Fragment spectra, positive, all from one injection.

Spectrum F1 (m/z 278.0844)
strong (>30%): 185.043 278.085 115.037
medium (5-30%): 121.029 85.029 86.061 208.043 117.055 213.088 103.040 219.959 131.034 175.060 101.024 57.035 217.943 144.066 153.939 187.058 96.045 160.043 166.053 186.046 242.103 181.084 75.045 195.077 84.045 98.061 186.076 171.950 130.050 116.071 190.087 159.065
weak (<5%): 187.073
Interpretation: Low-mass fragments fit 117.055 C5H9O3+, 103.040 C4H7O3+, 101.024 C4H5O3+, 86.061 C4H8NO+, 85.029 C4H5O2+. Candidate ion formulas, none certain: C8H17NNaO8+ (80% of fragment height). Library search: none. tR 1.5 min.

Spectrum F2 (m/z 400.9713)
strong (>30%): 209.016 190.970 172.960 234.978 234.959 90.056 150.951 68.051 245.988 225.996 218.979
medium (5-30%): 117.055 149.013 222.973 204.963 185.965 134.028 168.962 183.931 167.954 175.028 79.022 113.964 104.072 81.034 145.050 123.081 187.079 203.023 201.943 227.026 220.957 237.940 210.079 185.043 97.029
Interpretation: Probably not a sample metabolite as such: iron adduct ion, FeC12H13N2O8S+. tR 1.5 min.

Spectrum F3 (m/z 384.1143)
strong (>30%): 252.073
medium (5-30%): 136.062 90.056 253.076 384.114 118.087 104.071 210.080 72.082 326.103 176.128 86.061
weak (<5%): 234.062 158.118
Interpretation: Mass differences fit C5H8O4 to 252.073. [M+H]+ of C14H17N5O8, probably S-N6-succinyladenosine, O=C(O)CC(Nc1ncnc2c1ncn2C1OC(CO)C(O)C1O)C(=O)O. tR 1.5 min.
Chance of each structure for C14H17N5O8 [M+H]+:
S-N6-succinyladenosine, O=C(O)CC(Nc1ncnc2c1ncn2C1OC(CO)C(O)C1O)C(=O)O (0.82)
not listed (0.18)

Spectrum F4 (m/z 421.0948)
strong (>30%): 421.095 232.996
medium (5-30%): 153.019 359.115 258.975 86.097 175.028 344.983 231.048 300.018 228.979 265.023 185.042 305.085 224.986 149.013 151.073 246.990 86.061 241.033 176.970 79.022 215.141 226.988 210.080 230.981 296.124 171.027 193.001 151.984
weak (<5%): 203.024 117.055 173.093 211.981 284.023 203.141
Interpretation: Mass differences fit C6H12O6 to 241.033. Low-mass fragments fit 117.055 C5H9O3+, 86.097 C5H12N+, 86.061 C4H8NO+. Possible markers: 86.097 (leucine or isoleucine immonium). Formula: undetermined. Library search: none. tR 1.6 min.

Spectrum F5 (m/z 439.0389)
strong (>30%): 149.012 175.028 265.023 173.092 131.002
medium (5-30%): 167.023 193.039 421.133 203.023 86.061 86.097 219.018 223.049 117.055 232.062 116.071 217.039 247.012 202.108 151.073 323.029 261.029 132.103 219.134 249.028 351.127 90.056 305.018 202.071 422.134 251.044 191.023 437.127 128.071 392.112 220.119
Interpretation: Low-mass fragments fit 173.092 C7H13N2O3+, 117.055 C5H9O3+, 116.071 C5H10NO2+, 86.097 C5H12N+, 86.061 C4H8NO+. Formula: undetermined. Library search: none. tR 1.6 min.

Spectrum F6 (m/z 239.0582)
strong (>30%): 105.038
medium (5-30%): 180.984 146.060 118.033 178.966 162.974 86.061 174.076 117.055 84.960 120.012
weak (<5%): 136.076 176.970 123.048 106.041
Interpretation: Low-mass fragments fit 117.055 C5H9O3+, 86.061 C4H8NO+. Formula: undetermined. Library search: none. tR 1.6 min.

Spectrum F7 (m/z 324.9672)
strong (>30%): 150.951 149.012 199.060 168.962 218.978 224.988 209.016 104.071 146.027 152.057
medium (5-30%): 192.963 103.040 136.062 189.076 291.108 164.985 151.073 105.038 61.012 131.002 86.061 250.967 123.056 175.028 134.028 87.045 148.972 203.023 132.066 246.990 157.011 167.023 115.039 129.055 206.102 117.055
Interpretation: Mass differences fit C2H2O3 to 250.967. Low-mass fragments fit 115.039 C5H7O3+, 104.071 C4H10NO2+, 103.040 C4H7O3+, 87.045 C4H7O2+, 86.061 C4H8NO+. Formula: undetermined. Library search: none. tR 1.6 min.

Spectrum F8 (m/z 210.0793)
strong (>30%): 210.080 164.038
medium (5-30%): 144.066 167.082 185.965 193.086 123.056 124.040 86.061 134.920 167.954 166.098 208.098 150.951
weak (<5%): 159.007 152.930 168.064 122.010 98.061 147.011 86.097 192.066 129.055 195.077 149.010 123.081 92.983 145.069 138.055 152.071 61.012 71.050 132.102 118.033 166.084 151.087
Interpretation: Mass differences fit C2H6O to 164.038. Tentative composition C7H16NO4S+. tR 1.6 min.

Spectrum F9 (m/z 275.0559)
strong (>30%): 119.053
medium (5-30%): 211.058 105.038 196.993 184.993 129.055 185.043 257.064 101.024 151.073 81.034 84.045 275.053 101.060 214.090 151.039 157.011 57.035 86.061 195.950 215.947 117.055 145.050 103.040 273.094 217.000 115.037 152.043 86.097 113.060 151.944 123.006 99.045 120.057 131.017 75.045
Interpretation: Low-mass fragments fit 117.055 C5H9O3+, 101.024 C4H5O3+, 86.061 C4H8NO+, 84.045 C4H6NO+, 81.034 C5H5O+. Formula: undetermined. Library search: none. tR 1.7 min.

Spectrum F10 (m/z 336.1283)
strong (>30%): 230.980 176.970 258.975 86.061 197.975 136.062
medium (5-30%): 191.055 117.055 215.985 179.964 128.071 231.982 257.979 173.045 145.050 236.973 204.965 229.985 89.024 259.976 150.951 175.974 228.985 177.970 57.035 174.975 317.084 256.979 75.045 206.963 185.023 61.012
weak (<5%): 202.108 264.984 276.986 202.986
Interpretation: Low-mass fragments fit 117.055 C5H9O3+, 89.024 C3H5O3+, 86.061 C4H8NO+, 75.045 C3H7O2+. Formula: undetermined. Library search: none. tR 1.7 min.

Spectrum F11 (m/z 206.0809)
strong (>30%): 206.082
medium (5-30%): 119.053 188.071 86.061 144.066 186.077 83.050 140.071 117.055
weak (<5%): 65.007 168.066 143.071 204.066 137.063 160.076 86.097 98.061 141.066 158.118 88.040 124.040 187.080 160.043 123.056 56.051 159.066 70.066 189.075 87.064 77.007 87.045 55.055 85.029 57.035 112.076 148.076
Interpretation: Mass differences fit H2O to 188.071. Tentative composition C11H12NO3+. tR 1.7 min.

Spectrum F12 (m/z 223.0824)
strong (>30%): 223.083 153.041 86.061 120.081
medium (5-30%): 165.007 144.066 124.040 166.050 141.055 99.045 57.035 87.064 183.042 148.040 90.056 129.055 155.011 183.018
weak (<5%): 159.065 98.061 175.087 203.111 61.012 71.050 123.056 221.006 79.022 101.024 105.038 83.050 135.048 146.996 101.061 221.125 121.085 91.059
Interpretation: Low-mass fragments fit 144.066 C6H10NO3+, 124.040 C6H6NO2+, 99.045 C5H7O2+, 86.061 C4H8NO+, 57.035 C3H5O+. Candidate ion formulas, none certain: C9H11N4O3+ (73% of fragment height). The first would be C9H10N4O3 as [M+H]+. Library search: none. tR 1.7 min.

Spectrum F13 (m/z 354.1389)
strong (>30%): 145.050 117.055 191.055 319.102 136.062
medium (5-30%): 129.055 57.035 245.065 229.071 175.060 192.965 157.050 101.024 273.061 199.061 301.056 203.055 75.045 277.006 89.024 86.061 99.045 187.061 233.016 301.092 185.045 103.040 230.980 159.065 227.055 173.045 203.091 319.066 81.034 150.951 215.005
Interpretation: Mass differences fit H2O + NH3 to 319.102. Tentative composition C13H24NO10+. tR 1.7 min.

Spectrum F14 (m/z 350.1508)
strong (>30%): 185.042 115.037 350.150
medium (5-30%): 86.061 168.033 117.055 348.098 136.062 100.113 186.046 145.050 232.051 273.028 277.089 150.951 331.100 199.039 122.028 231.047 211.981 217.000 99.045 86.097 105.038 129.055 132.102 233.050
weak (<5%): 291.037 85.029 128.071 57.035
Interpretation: Low-mass fragments fit 117.055 C5H9O3+, 100.113 C6H14N+, 99.045 C5H7O2+, 86.097 C5H12N+, 86.061 C4H8NO+. Formula: undetermined. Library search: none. tR 1.7 min.

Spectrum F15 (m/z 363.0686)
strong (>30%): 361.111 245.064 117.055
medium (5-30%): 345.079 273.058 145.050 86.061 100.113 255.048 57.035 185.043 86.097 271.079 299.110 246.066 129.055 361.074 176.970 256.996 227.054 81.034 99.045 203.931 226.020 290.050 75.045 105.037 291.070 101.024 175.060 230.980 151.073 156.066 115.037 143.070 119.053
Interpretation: Low-mass fragments fit 117.055 C5H9O3+, 100.113 C6H14N+, 86.097 C5H12N+, 86.061 C4H8NO+, 57.035 C3H5O+. Formula: undetermined. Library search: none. tR 1.8 min.

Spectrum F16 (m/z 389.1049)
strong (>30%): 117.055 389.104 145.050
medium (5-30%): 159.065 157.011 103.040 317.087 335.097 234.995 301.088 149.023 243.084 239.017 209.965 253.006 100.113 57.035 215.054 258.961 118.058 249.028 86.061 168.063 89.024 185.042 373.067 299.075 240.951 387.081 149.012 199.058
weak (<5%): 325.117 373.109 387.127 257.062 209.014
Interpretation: Low-mass fragments fit 117.055 C5H9O3+, 103.040 C4H7O3+, 100.113 C6H14N+, 89.024 C3H5O3+, 86.061 C4H8NO+. Formula: undetermined. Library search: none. tR 1.8 min.

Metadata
Sample origin: Fusarium fujikuroi
Instrument: Q Exactive
Study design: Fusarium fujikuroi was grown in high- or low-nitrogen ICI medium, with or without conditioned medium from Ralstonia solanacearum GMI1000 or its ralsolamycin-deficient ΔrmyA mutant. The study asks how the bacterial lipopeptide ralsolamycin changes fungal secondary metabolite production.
Treatment: unconditioned medium control
Medium: high-nitrogen ICI medium (60 mM NH4NO3)
Material: culture extract
Data set: Fusarium
Tags: Co-Culture 10% ICI 100% ICI
MassIVE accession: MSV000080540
